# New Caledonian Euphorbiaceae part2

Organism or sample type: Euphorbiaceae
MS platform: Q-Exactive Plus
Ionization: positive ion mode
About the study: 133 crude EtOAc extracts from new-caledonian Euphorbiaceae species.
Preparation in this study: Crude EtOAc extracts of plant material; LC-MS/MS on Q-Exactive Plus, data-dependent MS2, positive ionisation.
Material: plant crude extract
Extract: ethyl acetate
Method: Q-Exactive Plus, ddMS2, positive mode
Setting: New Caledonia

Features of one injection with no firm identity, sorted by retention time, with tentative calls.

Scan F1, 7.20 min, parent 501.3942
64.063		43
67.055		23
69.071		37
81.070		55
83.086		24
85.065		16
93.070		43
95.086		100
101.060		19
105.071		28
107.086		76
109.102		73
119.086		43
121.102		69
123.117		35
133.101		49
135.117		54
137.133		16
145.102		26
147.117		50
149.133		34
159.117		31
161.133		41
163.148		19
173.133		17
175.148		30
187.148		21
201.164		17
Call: By mass alone: 173.133 C13H17+, 163.148 C12H19+, 137.133 C10H17+, 119.086 C9H11+, 109.102 C8H13+, 107.086 C8H11+, 105.071 C8H9+, 101.060 C5H9O2+, 95.086 C7H11+, 93.070 C7H9+, 85.065 C5H9O+, 83.086 C6H11+, 81.070 C6H9+, 69.071 C5H9+, 67.055 C5H7+.

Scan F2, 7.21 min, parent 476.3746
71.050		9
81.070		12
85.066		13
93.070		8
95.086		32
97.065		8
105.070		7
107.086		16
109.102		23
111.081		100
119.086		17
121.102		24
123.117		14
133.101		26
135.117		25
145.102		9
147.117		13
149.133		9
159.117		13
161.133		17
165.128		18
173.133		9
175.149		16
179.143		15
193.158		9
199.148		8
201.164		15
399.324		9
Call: By mass alone: 173.133 C13H17+, 165.128 C11H17O+, 119.086 C9H11+, 111.081 C7H11O+, 109.102 C8H13+, 107.086 C8H11+, 105.070 C8H9+, 97.065 C6H9O+, 95.086 C7H11+, 93.070 C7H9+, 85.066 C5H9O+, 81.070 C6H9+, 71.050 C4H7O+.

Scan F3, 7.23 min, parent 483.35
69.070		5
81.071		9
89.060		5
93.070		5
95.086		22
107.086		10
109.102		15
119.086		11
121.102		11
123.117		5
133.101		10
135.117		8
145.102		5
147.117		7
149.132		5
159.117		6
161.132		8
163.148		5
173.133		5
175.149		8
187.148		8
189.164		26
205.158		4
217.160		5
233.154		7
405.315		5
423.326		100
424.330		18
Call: By mass alone: 173.133 C13H17+, 119.086 C9H11+, 109.102 C8H13+, 107.086 C8H11+, 95.086 C7H11+, 93.070 C7H9+, 89.060 C4H9O2+, 81.071 C6H9+, 69.070 C5H9+.

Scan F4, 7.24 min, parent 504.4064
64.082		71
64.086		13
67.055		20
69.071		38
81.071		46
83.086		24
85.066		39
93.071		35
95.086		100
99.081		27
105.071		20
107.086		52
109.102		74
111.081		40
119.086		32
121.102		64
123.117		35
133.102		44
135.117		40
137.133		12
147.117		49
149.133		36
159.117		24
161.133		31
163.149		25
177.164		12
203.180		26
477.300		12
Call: By mass alone: 163.149 C12H19+, 137.133 C10H17+, 119.086 C9H11+, 111.081 C7H11O+, 109.102 C8H13+, 107.086 C8H11+, 105.071 C8H9+, 99.081 C6H11O+, 95.086 C7H11+, 93.071 C7H9+, 85.066 C5H9O+, 83.086 C6H11+, 81.071 C6H9+, 69.071 C5H9+, 67.055 C5H7+.

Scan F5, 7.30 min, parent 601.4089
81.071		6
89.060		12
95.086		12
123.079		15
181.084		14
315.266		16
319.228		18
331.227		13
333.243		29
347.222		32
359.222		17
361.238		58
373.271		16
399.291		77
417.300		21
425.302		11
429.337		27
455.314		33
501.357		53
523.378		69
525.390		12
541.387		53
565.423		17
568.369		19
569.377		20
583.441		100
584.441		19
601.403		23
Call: By mass alone: 95.086 C7H11+, 89.060 C4H9O2+, 81.071 C6H9+.

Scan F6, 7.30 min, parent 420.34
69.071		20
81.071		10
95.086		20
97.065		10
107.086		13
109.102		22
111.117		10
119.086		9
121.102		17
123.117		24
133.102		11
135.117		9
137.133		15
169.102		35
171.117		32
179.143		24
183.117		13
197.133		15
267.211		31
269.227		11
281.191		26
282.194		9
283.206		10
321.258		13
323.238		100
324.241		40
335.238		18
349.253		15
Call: By mass alone: 171.117 C13H15+, 169.102 C13H13+, 137.133 C10H17+, 119.086 C9H11+, 111.117 C8H15+, 109.102 C8H13+, 107.086 C8H11+, 97.065 C6H9O+, 95.086 C7H11+, 81.071 C6H9+, 69.071 C5H9+.

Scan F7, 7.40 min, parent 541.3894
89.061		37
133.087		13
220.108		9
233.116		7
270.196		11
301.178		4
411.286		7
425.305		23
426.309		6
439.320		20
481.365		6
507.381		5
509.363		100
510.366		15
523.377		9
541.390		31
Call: No annotation.

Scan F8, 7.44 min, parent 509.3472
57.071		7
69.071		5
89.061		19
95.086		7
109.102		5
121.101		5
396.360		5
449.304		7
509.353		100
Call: By mass alone: 109.102 C8H13+, 69.071 C5H9+, 57.071 C4H9+.

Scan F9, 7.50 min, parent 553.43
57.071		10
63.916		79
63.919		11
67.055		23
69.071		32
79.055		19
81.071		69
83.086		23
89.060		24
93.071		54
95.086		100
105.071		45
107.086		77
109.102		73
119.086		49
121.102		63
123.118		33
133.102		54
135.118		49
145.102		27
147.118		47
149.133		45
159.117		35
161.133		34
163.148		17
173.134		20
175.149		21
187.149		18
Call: By mass alone: 173.134 C13H17+, 163.148 C12H19+, 119.086 C9H11+, 109.102 C8H13+, 107.086 C8H11+, 105.071 C8H9+, 95.086 C7H11+, 93.071 C7H9+, 89.060 C4H9O2+, 79.055 C6H7+. Often a marker: 89.060 (polyethylene glycol unit); isomers are possible.

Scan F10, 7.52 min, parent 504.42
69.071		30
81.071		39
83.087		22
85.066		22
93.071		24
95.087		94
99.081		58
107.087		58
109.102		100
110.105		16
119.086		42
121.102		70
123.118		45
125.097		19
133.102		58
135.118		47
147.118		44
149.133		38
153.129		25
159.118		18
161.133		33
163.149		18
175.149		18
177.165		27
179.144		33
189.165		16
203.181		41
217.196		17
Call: By mass alone: 163.149 C12H19+, 125.097 C8H13O+.

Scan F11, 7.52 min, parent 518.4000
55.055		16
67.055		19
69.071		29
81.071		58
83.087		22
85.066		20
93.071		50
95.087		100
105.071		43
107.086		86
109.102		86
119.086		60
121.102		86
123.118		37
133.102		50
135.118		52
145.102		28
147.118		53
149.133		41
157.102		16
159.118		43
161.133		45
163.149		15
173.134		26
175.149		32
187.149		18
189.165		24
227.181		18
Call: By mass alone: 173.134 C13H17+, 163.149 C12H19+, 157.102 C12H13+.

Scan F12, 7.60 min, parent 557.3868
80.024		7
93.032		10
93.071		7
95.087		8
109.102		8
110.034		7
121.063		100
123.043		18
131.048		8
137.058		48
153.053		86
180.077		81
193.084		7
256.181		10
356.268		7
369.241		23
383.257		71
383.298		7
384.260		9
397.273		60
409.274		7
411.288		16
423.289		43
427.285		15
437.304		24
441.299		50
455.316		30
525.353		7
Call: By mass alone: 110.034 C4H4N3O+, 109.102 C8H13+, 80.024 C3H2N3+.

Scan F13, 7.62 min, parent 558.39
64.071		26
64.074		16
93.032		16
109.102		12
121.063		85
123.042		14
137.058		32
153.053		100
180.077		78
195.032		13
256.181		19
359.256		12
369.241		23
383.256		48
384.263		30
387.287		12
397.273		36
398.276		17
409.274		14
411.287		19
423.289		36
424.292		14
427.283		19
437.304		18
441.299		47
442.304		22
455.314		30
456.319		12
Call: By mass alone: 109.102 C8H13+.

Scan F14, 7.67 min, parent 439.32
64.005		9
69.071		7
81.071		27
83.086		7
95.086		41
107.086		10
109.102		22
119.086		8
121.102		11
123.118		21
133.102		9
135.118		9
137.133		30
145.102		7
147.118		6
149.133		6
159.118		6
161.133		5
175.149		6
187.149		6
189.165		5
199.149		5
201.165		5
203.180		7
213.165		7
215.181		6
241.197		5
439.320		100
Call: By mass alone: 137.133 C10H17+, 119.086 C9H11+.

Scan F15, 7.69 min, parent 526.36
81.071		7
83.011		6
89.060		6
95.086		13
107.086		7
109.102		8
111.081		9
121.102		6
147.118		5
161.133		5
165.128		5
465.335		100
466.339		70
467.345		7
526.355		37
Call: By mass alone: 111.081 C7H11O+, 109.102 C8H13+, 107.086 C8H11+, 95.086 C7H11+, 89.060 C4H9O2+, 81.071 C6H9+.

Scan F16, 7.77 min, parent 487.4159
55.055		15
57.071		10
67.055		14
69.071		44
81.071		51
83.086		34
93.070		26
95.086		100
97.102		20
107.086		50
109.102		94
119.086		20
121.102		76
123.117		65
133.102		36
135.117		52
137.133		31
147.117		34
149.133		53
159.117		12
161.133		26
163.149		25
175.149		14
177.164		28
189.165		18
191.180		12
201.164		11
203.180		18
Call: By mass alone: 163.149 C12H19+, 137.133 C10H17+, 119.086 C9H11+, 109.102 C8H13+, 107.086 C8H11+, 97.102 C7H13+, 95.086 C7H11+, 93.070 C7H9+, 83.086 C6H11+, 81.071 C6H9+, 69.071 C5H9+, 67.055 C5H7+, 57.071 C4H9+.

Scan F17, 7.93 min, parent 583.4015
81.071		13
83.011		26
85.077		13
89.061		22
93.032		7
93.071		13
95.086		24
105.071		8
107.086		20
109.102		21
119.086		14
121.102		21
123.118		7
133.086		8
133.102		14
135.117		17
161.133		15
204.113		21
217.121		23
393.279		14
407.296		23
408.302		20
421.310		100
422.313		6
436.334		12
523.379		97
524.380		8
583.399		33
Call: By mass alone: 119.086 C9H11+, 107.086 C8H11+, 105.071 C8H9+, 95.086 C7H11+.

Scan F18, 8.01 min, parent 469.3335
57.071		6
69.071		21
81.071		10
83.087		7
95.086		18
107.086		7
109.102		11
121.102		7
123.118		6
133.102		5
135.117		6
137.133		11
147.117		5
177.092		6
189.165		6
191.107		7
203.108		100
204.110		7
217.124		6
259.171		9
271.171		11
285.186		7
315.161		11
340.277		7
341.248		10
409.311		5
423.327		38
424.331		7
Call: By mass alone: 137.133 C10H17+, 109.102 C8H13+, 107.086 C8H11+, 95.086 C7H11+.

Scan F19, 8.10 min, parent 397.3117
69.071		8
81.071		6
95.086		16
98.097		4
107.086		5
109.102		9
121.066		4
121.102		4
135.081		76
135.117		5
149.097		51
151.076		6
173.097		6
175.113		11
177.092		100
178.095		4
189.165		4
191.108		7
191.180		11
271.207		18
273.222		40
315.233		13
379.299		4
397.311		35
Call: By mass alone: 149.097 C10H13O+, 135.081 C9H11O+, 109.102 C8H13+, 107.086 C8H11+, 95.086 C7H11+, 81.071 C6H9+.
